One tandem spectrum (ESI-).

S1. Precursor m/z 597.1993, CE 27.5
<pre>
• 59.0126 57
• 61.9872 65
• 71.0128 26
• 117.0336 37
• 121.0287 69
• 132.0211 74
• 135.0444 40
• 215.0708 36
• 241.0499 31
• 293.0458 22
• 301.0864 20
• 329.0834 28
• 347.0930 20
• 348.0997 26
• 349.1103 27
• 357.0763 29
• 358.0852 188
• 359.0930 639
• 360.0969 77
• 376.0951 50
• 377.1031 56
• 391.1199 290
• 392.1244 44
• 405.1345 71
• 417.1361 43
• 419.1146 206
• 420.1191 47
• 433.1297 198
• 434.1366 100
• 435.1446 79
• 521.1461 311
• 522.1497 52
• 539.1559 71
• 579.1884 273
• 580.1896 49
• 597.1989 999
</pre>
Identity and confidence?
Precursor loses H2O to 579.1884. Ranked ion formulas (unconfirmed): C32H29N4O8- 0.21.

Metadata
Species named by the depositors: Ormosia hosiei
MS platform: Q Exactive
Title: Reference metabolome of Ormosia hosiei, several tissues, redundant spectra removed
